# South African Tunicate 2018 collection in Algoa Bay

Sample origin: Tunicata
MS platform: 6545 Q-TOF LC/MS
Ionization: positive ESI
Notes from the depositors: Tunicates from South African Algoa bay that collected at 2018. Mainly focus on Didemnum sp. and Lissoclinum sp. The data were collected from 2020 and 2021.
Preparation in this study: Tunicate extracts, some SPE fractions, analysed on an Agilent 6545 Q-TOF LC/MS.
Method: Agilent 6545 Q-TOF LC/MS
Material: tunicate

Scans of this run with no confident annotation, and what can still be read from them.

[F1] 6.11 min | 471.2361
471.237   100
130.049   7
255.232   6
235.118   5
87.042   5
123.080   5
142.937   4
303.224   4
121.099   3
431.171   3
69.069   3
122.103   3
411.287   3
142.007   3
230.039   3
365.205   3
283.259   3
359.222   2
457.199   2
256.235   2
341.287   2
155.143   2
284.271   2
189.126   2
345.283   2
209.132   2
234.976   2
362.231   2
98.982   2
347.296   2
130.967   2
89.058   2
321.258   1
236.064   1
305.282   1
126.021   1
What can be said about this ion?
Small ions: 155.143 C10H19O+, 130.049 C5H8NO3+, 69.069 C5H9+.

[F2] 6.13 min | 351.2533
55.055   100 C4H7+
77.039   20 C6H5+
69.069   18 C5H9+
57.070   15 C4H9+
67.055   14 C5H7+
105.068   13
93.069   13 C7H9+
137.061   11
95.050   11 C6H7O+
81.070   9 C6H9+
95.085   9 C7H11+
55.019   7 C3H3O+
91.054   7 C7H7+
133.101   7 C10H13+
106.072   7
87.080   7 C5H11O+
85.063   7
128.060   6
57.061   6
167.085   6 C13H11+
97.063   6
66.034   5
117.072   5
123.081   5 C8H11O+
56.964   5
119.083   4
145.067   4
71.048   4
143.086   3
79.056   3
145.104   3
206.108   3
135.117   3
57.034   3
109.102   2
125.058   2
What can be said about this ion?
Tentatively 10-Gingerol, CCCCCCCCCC(O)CC(=O)CCc1ccc(O)c(OC)c1 or a related isomer (C21H34O4, [M+H]+).
Chance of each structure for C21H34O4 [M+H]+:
- 0.61 10-Gingerol, CCCCCCCCCC(O)CC(=O)CCc1ccc(O)c(OC)c1
- 0.39 something else

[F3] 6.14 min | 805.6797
184.073   100 C5H15NO4P+
805.681   18 C45H94N2O7P+ (precursor)
185.075   7
104.106   2
623.541   2
87.080   2
79.054   2
87.043   1
86.096   1
383.331   1
Annotation?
Tentative composition C45H94N2O7P+.

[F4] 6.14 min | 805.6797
184.073   100 C5H15NO4P+
86.096   30 C5H12N+
124.999   12 C2H6O4P+
185.077   10
60.081   9 C3H10N+
104.107   2
71.074   2
71.085   2
166.061   2
57.070   2
98.984   2
186.078   2
190.071   1
67.053   1
95.086   1
163.014   1
217.190   1
353.169   1
566.460   1
491.171   1
What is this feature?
Tentative composition C45H94N2O7P+.

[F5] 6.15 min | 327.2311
105.069   100 C8H9+
91.054   84 C7H7+
81.070   74 C6H9+
67.055   70 C5H7+
117.069   68 C9H9+
133.100   67 C10H13+
143.085   61 C11H11+
131.084   58
95.086   57 C7H11+
119.085   56 C9H11+
145.101   54 C11H13+
128.061   53
157.101   52 C12H13+
55.055   50 C4H7+
79.054   49 C6H7+
141.070   47 C11H9+
146.103   42
169.100   39
155.085   31 C12H11+
147.115   30
183.116   30 C14H15+
107.076   27
92.054   26
167.086   26 C13H11+
57.070   24 C4H9+
161.094   23
113.059   22
57.033   22 C3H5O+
71.048   21 C4H7O+
121.101   21 C9H13+
262.168   20
58.030   19
211.148   19 C16H19+
295.095   19
135.116   18
129.073   17
Which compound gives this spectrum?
Tentative composition C22H31O2+.

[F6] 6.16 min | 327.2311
91.054   100 C7H7+
79.053   48 C6H7+
77.039   40 C6H5+
105.070   39 C8H9+
128.061   35 C10H8+•
115.054   28 C9H7+
78.041   24
142.077   19 C11H10+•
67.055   19 C5H7+
143.085   18 C11H11+
93.070   16 C7H9+
55.054   15 C4H7+
127.053   13 C10H7+
155.085   13 C12H11+
66.024   13
58.995   12
117.069   12 C9H9+
51.023   11 C4H3+
257.107   10
104.062   10
103.054   9 C8H7+
141.069   9 C11H9+
110.982   9
107.084   8
149.054   6
119.085   6 C9H11+
118.078   6
171.120   6
71.048   5 C4H7O+
57.070   5 C4H9+
82.075   5
156.093   5
167.085   5 C13H11+
206.112   5
129.069   5
94.073   5
Best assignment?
Likely formula C22H30O2 ([M+H]+, ion C22H31O2+).

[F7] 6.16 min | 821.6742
184.073   100 C5H15NO4P+
86.096   36 C5H12N+
125.000   18 C2H6O4P+
185.076   12
57.070   6 C4H9+
71.073   5
87.099   5
71.085   5 C5H11+
60.080   4
57.034   3
85.100   2
133.100   2
83.085   2
70.028   2
287.949   2
98.983   2
448.214   2
68.057   2
117.070   2
143.085   2
120.965   2
56.049   2
166.064   2
146.980   2
640.559   1
307.002   1
136.932   1
264.267   1
184.048   1
186.076   1
111.115   1
199.047   1
436.222   1
What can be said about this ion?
Tentative composition C45H94N2O8P+.

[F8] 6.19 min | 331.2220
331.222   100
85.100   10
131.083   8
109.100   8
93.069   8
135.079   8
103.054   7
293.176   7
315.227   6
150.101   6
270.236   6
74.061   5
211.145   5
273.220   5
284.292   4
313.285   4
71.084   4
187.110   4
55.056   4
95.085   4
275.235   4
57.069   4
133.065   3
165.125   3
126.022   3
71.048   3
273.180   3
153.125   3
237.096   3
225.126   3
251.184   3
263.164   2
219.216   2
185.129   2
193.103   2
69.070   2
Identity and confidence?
Tentative composition C16H31N2O5+. The call may need more than this one scan.

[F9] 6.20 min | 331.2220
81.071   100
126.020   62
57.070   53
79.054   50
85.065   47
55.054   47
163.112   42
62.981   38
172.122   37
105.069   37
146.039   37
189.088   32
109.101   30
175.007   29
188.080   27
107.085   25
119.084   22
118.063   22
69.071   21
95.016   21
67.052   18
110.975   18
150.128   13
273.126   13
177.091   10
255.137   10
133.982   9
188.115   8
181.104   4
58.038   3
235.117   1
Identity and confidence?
Small ions: 150.128 C10H16N+, 109.101 C8H13+, 107.085 C8H11+, 85.065 C5H9O+, 81.071 C6H9+, 79.054 C6H7+, 69.071 C5H9+, 57.070 C4H9+, 55.054 C4H7+.

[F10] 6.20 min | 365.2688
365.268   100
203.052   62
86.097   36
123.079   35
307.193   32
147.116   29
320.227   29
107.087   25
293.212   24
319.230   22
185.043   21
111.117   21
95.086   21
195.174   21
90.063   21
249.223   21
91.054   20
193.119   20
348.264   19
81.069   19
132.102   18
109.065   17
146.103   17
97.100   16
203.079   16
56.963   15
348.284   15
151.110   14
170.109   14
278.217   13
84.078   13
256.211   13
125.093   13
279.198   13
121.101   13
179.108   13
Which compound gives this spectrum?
Small ions: 147.116 C11H15+, 132.102 C6H14NO2+, 121.101 C9H13+, 111.117 C8H15+, 95.086 C7H11+, 91.054 C7H7+, 86.097 C5H12N+, 81.069 C6H9+.

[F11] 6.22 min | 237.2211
67.055   100 C5H7+
55.054   80 C4H7+
53.038   71 C4H5+
91.052   52
79.053   49 C6H7+
75.022   20
51.021   19
77.039   19 C6H5+
154.076   17
105.068   16
179.080   15
55.932   14
65.039   12 C5H5+
102.046   12
180.091   11
57.054   11
56.057   11
84.959   9
100.968   9
138.047   3
53.059   1
What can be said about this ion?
Tentative composition C16H29O+.

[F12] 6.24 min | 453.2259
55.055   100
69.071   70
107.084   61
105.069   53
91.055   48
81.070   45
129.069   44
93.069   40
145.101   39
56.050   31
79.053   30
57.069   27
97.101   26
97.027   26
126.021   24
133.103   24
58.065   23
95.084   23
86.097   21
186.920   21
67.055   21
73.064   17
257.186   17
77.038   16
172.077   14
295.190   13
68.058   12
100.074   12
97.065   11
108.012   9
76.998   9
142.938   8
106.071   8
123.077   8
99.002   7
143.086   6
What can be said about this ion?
Small ions: 145.101 C11H13+, 143.086 C11H11+, 129.069 C10H9+, 105.069 C8H9+, 97.101 C7H13+, 97.065 C6H9O+, 93.069 C7H9+, 91.055 C7H7+, 86.097 C5H12N+, 81.070 C6H9+, 79.053 C6H7+, 77.038 C6H5+, 67.055 C5H7+, 58.065 C3H8N+, 57.069 C4H9+, 56.050 C3H6N+, 55.055 C4H7+.

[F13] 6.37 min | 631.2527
93.069   100 C7H9+
443.222   64
539.188   59 C28H28N4NaO6+
420.225   57
136.918   54
336.152   53 C14H23N3NaO5+
427.188   50
460.218   49 C25H31N3NaO4+
537.227   47
233.987   46
301.081   46
105.071   45
120.965   42
136.951   42
498.201   42
410.059   40
108.079   37 C5H11NNa+
61.041   36
516.248   36
471.175   35 C27H28NaO6+
522.200   35
117.054   35 C5H9O3+
81.071   34
393.218   33
209.131   32 C16H17+
532.289   32
228.096   31 C7H15N3NaO4+
470.199   30 C32H26N2O2+•
251.080   30
296.199   29
394.928   29
399.296   28
489.199   28 C26H30N2NaO6+
356.194   28 C18H27N3NaO3+
141.069   26 C11H9+
469.163   25
Which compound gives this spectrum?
Tentative composition C35H36N4NaO6+. This ion alone may not settle the call.

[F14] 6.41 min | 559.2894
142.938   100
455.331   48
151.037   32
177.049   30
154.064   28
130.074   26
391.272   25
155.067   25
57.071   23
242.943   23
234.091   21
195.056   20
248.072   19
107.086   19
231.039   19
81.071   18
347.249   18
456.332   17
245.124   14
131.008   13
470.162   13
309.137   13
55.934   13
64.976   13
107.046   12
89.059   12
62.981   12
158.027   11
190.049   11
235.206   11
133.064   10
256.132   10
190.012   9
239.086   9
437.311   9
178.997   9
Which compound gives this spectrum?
Small ions: 107.086 C8H11+, 89.059 C4H9O2+, 57.071 C4H9+.

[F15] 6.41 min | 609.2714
609.271   100 C35H37N4O6+ (precursor)
591.260   10 C35H35N4O5+
531.242   6 C33H31N4O3+
592.263   5
133.086   4
85.102   4 C6H13+
503.241   4 C31H35O6+
311.201   4 C21H27O2+
142.937   3
95.086   3 C7H11+
184.121   3
577.246   3 C34H33N4O5+
81.071   3
593.265   3
529.246   3
578.253   3 C34H34N4O5+•
219.206   3
99.117   3 C7H15+
137.131   3
521.255   2 C32H33N4O3+
217.105   2
491.374   2
277.178   2 C15H23N3O2+•
109.102   2
504.247   2 C29H34N3O5+
349.290   2
492.276   2 C33H36N2O2+•
407.170   2 C22H23N4O4+
177.113   2
197.095   2 C12H11N3+•
393.205   2
549.247   2 C33H33N4O4+
415.248   2
350.048   1
277.220   1
325.043   1
Annotation?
Tentative composition C35H37N4O6+. Class: Tetrapyrroles and derivatives.

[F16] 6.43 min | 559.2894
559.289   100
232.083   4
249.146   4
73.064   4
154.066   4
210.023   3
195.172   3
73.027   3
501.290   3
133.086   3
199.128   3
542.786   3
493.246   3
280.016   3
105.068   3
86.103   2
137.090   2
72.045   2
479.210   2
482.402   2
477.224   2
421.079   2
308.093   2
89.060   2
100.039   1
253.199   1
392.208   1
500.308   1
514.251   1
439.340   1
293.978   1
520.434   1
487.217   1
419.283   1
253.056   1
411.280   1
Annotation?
Small ions: 154.066 C11H8N+, 100.039 C4H6NO2+, 89.060 C4H9O2+, 72.045 C3H6NO+.
